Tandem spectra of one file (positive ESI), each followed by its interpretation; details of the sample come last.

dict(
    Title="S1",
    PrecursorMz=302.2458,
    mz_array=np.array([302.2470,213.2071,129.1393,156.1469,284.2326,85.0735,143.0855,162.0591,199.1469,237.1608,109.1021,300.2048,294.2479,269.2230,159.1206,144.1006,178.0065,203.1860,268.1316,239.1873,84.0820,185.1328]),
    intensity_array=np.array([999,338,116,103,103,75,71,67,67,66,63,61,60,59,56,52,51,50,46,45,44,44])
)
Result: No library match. Formula: undetermined. It comes off at 3.1 min.

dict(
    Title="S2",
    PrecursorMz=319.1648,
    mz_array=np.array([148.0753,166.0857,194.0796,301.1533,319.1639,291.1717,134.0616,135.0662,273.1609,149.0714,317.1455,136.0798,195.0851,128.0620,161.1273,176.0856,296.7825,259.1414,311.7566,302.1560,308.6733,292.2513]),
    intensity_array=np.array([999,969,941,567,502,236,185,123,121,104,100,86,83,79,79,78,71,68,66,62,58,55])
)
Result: C17H23N2O4+; most likely C17H22N2O4 as [M+H]+. No structure assigned. This scan alone may not settle the call. It comes off at 3.2 min.
Structure candidates for C17H22N2O4 [M+H]+, most likely first: CCc1c(Cc2[nH]c(C(=O)O)c(C)c2CC)[nH]c(C(=O)O)c1C (0.11); something else (0.89)
Fragment ions: m/z 319.1639 C17H23N2O4+ (precursor); m/z 301.1533 C17H21N2O3+; m/z 166.0857 C9H12NO2+; m/z 161.1273 C7H17N2O2+; m/z 149.0714 C8H9N2O+; m/z 148.0753 C9H10NO+

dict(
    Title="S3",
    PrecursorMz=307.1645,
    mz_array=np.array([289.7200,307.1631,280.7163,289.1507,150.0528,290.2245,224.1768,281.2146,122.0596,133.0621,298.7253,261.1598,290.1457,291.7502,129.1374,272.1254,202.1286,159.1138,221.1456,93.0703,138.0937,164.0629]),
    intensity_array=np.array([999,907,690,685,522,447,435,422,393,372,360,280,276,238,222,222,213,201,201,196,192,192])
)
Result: Tentative composition C16H23N2O4+. Some main peaks are unassigned, so the spectrum may be mixed. It comes off at 3.2 min.

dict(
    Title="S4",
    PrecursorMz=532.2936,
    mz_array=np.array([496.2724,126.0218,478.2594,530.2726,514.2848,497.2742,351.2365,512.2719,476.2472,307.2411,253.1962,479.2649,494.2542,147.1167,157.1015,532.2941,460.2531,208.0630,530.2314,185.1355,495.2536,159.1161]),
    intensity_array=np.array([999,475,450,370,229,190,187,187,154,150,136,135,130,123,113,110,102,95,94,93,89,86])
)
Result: C26H46NO8S+; most likely C26H45NO8S as [M+H]+. No structure assigned. Likely class: Steroids and steroid derivatives. It comes off at 3.2 min.
Fragment ions: m/z 532.2941 C26H46NO8S+ (precursor); m/z 496.2724 C26H42NO6S+; m/z 478.2594 C26H40NO5S+; m/z 351.2365 C17H35O7+; m/z 307.2411 C23H31+; m/z 208.0630 C7H14NO4S+; m/z 185.1355 C11H21S+; m/z 159.1161 C12H15+; m/z 157.1015 C12H13+; m/z 147.1167 C11H15+; m/z 126.0218 C2H8NO3S+

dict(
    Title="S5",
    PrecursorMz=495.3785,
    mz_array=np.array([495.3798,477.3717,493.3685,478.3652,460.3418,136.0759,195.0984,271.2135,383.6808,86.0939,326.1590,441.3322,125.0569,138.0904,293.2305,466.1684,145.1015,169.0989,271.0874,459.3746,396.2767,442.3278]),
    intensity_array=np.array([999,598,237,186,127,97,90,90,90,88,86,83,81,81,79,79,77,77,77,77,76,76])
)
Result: Tentative composition C28H51N2O5+. This scan alone may not settle the call. It comes off at 3.2 min.

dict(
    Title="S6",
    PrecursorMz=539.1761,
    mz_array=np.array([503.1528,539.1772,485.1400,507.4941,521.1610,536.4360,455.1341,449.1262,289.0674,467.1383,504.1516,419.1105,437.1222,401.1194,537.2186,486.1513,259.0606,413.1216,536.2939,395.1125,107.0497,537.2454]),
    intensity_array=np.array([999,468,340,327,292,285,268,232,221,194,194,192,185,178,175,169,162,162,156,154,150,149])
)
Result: Tentative composition C25H31O13+. This scan alone may not settle the call. It comes off at 3.3 min.

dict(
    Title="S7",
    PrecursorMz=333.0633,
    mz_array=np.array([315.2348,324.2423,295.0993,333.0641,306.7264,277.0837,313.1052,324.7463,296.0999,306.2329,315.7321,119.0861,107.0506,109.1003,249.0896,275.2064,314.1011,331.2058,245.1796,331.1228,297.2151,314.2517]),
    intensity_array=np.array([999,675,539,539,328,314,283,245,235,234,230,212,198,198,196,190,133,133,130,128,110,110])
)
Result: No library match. Formula: undetermined. By mass alone: 109.1003 C8H13+. It comes off at 3.3 min.

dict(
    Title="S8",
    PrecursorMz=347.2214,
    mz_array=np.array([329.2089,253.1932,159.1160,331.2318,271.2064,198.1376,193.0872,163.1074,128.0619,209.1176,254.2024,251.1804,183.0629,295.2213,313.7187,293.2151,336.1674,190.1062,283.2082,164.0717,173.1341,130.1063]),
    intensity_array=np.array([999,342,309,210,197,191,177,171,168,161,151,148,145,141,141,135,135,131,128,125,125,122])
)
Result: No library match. Formula: undetermined. By mass alone: 159.1160 C12H15+. It comes off at 3.3 min.

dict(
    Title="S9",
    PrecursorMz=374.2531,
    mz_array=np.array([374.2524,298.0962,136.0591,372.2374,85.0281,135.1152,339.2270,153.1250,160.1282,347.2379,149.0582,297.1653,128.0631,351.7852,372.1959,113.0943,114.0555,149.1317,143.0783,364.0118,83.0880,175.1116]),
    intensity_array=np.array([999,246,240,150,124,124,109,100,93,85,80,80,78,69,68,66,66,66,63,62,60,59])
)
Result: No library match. Formula: undetermined. By mass alone: 149.1317 C11H17+, 85.0281 C4H5O2+. It comes off at 3.3 min.

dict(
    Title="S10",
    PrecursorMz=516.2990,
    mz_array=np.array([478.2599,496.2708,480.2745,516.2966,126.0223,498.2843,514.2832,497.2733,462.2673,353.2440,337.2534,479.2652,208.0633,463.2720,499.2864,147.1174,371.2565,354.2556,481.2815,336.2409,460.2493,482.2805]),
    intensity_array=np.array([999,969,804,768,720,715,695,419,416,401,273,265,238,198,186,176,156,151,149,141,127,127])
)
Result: Ion formula C26H46NO7S+; adduct and structure open. It comes off at 3.3 min.

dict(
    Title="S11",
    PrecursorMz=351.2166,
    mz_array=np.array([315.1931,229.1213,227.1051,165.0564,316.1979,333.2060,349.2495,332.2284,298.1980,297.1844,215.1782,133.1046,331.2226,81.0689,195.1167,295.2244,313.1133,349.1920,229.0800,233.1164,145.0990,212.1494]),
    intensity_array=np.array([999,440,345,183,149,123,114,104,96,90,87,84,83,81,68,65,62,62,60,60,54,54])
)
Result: C20H31O5+; most likely C20H30O5 as [M+H]+. No structure assigned. Some main peaks are unassigned, so the spectrum may be mixed. It comes off at 3.3 min.

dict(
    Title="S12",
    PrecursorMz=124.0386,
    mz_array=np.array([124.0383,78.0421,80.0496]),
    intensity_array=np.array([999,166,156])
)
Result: Tentative composition C6H6NO2+. This scan alone may not settle the call. It comes off at 3.3 min.

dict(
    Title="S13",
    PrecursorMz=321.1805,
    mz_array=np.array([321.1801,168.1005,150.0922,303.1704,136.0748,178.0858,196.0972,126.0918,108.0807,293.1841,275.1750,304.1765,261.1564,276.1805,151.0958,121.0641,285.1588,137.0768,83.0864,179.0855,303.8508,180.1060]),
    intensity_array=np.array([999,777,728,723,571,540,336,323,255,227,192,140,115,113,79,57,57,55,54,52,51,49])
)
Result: C17H25N2O4+; most likely C17H24N2O4 as [M+H]+. No structure assigned. It comes off at 3.4 min.
Fragment ions: m/z 321.1801 C17H25N2O4+ (precursor); m/z 303.1704 C17H23N2O3+; m/z 293.1841 C16H25N2O3+; m/z 285.1588 C17H21N2O2+; m/z 275.1750 C16H23N2O2+; m/z 196.0972 C10H14NO3+; m/z 179.0855 C14H11+; m/z 178.0858 C10H12NO2+; m/z 168.1005 C9H14NO2+; m/z 136.0748 C8H10NO+; m/z 126.0918 C7H12NO+; m/z 121.0641 C8H9O+; m/z 108.0807 C7H10N+

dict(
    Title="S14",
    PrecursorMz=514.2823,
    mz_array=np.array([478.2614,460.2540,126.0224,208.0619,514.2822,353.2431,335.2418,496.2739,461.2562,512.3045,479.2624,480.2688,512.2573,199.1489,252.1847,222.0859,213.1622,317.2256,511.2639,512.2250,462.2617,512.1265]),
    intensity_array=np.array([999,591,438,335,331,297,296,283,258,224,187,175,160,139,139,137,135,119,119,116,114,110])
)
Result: C26H44NO7S+; most likely C26H43NO7S as [M+H]+. No structure assigned. It comes off at 3.4 min.

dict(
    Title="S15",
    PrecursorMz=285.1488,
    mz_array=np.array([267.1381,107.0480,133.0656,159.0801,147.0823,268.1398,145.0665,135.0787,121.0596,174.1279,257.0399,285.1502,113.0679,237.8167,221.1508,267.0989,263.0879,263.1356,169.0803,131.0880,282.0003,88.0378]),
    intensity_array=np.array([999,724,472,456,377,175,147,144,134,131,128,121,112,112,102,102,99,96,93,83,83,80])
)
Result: Ion formula C18H21O3+; adduct and structure open. It comes off at 3.4 min.
Structure candidates, most likely first: Enterodiol, OCC(Cc1cccc(O)c1)C(CO)Cc1cccc(O)c1 as [M+H-H2O]+ (0.30); Oc1cccc(CC2COCC2Cc2cccc(O)c2)c1 as [M+H]+ (0.09); something else (0.61)
Fragment ions: m/z 285.1502 C18H21O3+ (precursor); m/z 267.1381 C18H19O2+; m/z 159.0801 C11H11O+; m/z 107.0480 C7H7O+

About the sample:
Source: Mus musculus
Acquired on: Bruker impact HD (Q-TOF)
Material: feces
Time: embryonic day 17.5
Dataset: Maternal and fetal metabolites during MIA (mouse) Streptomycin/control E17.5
Tags: microbiome, fetomaternal, pregnancy, antibiotics
